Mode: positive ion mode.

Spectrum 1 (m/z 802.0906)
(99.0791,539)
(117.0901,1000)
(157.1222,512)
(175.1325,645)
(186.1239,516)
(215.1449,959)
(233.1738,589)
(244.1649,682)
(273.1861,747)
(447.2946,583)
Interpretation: Fragments with one fitting formula: 157.1222 C9H17O2+. Formula: undetermined. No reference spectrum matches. RT = 528 s

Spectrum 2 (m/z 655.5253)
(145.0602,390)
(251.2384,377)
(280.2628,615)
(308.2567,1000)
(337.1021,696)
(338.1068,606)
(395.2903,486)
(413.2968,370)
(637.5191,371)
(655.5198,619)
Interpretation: Likely formula C37H70N2O7 ([M+H]+, ion C37H71N2O7+). RT = 562 s

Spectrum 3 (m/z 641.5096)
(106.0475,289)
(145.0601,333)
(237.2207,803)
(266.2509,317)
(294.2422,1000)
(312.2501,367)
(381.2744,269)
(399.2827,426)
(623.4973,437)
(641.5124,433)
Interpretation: Likely formula C36H68N2O7 ([M+H]+, ion C36H69N2O7+). Likely class: Carboxylic acids and derivatives. RT = 553 s.
Annotated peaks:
- 641.5124: C36H69N2O7+ (precursor)
- 623.4973: C36H67N2O6+ (loss of H2O)
- 399.2827: C21H39N2O5+
- 381.2744: C21H37N2O4+
- 294.2422: C18H32NO2+
- 237.2207: C16H29O+
- 145.0601: C5H9N2O3+
Possible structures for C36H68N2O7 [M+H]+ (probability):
- Topostin D (D640), CCCCCCCCCCCCCC(CC(=O)NCC(=O)NC(CO)C(=O)O)OC(=O)CCCCCCCCCCCC(C)C: 14%
- CC(C)CCCCCCCCCCCC(=O)OC(CCCCCCCCCCC(C)C)CC(=O)NCC(=O)NC(CO)C(=O)O: 14%
- NAGlySer 15:0/16:0, CCCCCCCCCCCCCCC(=O)OC(CCCCCCCC)CCCCCCC(=O)NCC(=O)NC(CO)C(=O)O: 4%
- something else: 68%

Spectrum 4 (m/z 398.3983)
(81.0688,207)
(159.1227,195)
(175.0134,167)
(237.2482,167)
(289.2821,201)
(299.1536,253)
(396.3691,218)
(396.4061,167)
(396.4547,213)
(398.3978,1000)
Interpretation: Ion formula probably C25H52NO2+. This scan alone may not settle the call. Much of the strong signal is not assigned to this ion. RT = 555 s

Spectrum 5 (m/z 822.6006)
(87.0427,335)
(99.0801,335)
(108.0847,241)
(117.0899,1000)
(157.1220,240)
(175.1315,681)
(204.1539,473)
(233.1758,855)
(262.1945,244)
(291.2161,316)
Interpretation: Fragments with one fitting formula: 157.1220 C9H17O2+, 99.0801 C6H11O+. Formula: undetermined. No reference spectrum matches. RT = 539 s

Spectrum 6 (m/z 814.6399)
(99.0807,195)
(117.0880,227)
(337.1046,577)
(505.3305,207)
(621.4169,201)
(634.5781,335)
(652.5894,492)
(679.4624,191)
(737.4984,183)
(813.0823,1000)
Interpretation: Ion formula probably C46H88NO10+. This scan alone may not settle the call. RT = 531 s

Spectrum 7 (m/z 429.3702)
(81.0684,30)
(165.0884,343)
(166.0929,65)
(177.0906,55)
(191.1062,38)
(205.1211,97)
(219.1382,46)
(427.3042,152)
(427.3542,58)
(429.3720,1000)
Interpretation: Ion formula C29H49O2+; adduct and structure open. This scan alone may not settle the call. RT = 555 s

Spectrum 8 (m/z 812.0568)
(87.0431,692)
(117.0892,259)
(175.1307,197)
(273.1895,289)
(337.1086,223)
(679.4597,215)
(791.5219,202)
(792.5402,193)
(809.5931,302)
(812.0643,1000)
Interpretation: Fragments with one fitting formula: 87.0431 C4H7O2+. Formula: undetermined. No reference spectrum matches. RT = 541 s

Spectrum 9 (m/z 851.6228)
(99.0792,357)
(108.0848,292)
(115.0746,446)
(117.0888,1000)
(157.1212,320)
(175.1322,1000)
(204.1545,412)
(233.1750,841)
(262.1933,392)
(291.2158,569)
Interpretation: Fragments with one fitting formula: 115.0746 C6H11O2+. Formula: undetermined. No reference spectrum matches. RT = 550 s

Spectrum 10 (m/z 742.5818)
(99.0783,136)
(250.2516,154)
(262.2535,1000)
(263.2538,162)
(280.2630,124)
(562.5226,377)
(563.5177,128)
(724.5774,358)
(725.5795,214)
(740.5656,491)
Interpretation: Ion formula C42H80NO9+; adduct and structure open. This scan alone may not settle the call. RT = 544 s

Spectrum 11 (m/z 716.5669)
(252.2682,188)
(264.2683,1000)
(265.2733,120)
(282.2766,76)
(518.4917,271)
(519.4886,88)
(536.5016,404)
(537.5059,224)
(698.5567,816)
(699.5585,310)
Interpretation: Probably HexCer 34:1;O3, C40H77NO9, as [M+H]+. RT = 531 s.
Annotated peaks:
- 536.5016: C34H66NO3+ (loss of C6H12O6)
- 519.4886: C38H63+ (loss of C2H15NO9)
- 518.4917: C34H64NO2+ (loss of C6H14O7)
- 282.2766: C18H36NO+
- 264.2683: C18H34N+
- 252.2682: C17H34N+

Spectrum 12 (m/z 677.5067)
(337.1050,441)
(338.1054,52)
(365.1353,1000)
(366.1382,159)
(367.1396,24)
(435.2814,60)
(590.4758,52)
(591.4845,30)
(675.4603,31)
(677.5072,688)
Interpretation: Ion formula probably C37H70N2NaO7+. RT = 564 s

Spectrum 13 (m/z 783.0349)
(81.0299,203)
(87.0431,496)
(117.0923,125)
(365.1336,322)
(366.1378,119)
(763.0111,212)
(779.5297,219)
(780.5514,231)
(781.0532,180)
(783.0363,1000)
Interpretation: Fragments with one fitting formula: 87.0431 C4H7O2+. Formula: undetermined. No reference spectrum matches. RT = 533 s

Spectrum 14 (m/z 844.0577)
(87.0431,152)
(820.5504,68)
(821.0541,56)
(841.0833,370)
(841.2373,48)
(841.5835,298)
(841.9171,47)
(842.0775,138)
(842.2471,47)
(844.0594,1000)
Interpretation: Fragments with one fitting formula: 87.0431 C4H7O2+. Formula: undetermined. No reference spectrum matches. RT = 553 s

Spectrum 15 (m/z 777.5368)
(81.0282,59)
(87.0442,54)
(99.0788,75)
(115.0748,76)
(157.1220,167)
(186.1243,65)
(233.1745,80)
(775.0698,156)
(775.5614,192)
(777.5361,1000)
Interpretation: Fragments with one fitting formula: 157.1220 C9H17O2+, 115.0748 C6H11O2+, 87.0442 C4H7O2+. Formula: undetermined. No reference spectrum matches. RT = 557 s

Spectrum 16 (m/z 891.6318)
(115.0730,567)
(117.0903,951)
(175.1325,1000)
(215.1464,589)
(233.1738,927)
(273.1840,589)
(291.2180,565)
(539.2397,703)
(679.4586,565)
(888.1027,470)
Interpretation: Fragments with one fitting formula: 117.0903 C6H13O2+. Formula: undetermined. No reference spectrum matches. RT = 558 s

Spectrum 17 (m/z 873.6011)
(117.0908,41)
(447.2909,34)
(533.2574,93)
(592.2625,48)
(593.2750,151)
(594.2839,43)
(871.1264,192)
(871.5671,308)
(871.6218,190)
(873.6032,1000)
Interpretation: Fragments with one fitting formula: 117.0908 C6H13O2+. Formula: undetermined. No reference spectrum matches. RT = 545 s

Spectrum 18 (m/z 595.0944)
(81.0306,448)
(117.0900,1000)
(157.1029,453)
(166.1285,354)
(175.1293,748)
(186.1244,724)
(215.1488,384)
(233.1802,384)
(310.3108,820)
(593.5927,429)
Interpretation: Formula: undetermined. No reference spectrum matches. RT = 561 s

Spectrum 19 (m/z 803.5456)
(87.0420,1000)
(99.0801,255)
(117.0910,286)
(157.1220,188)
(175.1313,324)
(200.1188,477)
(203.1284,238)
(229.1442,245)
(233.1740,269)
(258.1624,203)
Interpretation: Ion formula probably C48H76NaO8+. This scan alone may not settle the call. RT = 544 s

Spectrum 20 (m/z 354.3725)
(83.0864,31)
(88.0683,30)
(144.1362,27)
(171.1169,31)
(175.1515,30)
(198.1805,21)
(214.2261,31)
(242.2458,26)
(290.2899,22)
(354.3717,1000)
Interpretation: Ion formula probably C23H48NO+. This scan alone may not settle the call. RT = 551 s

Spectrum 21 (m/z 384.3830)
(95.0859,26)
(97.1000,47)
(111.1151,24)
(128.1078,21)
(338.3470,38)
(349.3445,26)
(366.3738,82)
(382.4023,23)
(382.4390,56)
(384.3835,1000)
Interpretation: Ion formula probably C24H50NO2+. RT = 536 s

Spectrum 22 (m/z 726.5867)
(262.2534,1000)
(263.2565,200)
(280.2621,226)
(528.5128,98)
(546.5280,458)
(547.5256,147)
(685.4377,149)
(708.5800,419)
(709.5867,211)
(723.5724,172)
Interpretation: Ion formula C42H80NO8+; adduct and structure open. This scan alone may not settle the call. RT = 558 s

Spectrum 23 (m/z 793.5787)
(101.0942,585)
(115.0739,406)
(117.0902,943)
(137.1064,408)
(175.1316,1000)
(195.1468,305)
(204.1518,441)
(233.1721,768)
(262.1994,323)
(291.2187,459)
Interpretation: Fragments with one fitting formula: 137.1064 C8H13N2+, 117.0902 C6H13O2+. Formula: undetermined. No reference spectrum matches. RT = 528 s

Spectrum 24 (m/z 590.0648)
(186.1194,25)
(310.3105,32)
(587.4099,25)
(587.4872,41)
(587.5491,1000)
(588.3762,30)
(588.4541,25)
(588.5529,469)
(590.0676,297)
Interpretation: Likely inorganic or metal-containing ion. RT = 547 s

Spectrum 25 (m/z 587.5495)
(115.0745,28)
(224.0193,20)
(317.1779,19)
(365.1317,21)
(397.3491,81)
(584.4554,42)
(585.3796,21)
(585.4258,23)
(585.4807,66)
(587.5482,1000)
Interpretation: Ion formula probably C36H72N2NaO2+. Another ion of the same compound would help confirm this. RT = 538 s

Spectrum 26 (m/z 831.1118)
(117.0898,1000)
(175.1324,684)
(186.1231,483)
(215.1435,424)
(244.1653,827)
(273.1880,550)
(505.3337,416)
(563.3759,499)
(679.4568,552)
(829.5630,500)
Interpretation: Formula: undetermined. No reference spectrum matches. RT = 539 s

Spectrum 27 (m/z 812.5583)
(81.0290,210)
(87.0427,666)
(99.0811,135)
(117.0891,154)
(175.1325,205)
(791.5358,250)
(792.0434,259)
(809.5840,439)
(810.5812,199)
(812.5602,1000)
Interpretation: Formula: undetermined. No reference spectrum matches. RT = 542 s

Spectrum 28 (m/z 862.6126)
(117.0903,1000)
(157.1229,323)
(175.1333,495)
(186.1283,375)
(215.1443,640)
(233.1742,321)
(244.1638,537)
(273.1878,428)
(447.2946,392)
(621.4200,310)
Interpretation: Fragments with one fitting formula: 117.0903 C6H13O2+. Formula: undetermined. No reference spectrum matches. RT = 546 s

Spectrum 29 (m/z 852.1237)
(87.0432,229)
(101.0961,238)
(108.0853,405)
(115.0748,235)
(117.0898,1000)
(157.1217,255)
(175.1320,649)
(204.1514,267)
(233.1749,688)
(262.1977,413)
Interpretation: Fragments with one fitting formula: 157.1217 C9H17O2+, 115.0748 C6H11O2+, 101.0961 C6H13O+, 87.0432 C4H7O2+. Formula: undetermined. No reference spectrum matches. RT = 548 s

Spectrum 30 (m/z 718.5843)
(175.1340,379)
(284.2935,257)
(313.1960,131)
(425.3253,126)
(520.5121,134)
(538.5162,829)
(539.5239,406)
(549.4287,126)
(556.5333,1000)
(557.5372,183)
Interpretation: Ion formula C40H80NO9+; adduct and structure open. This scan alone may not settle the call. RT = 544 s

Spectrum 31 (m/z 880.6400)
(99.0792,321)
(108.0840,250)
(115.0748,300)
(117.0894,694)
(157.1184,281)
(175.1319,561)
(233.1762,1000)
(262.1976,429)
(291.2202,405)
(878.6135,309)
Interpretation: Fragments with one fitting formula: 115.0748 C6H11O2+. Formula: undetermined. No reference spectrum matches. RT = 560 s

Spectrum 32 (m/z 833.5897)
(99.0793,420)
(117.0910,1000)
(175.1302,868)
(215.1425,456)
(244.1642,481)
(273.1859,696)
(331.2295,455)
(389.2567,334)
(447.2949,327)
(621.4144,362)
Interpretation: Fragments with one fitting formula: 117.0910 C6H13O2+. Formula: undetermined. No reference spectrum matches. RT = 535 s

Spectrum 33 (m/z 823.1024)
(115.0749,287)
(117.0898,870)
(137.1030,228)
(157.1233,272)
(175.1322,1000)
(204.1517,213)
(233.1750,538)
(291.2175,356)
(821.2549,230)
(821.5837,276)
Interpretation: Fragments with one fitting formula: 115.0749 C6H11O2+. Formula: undetermined. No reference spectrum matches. RT = 536 s

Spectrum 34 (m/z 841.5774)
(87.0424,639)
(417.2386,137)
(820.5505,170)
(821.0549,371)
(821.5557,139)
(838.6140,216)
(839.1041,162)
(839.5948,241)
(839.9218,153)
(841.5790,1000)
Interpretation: Formula: undetermined. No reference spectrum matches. RT = 555 s

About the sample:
Source: Homo sapiens
Mass spectrometer: maXis
Sample metadata: material: feces
Dataset: Danone fermentation study
Tags: fecal, fermentation, fermented foods
Repository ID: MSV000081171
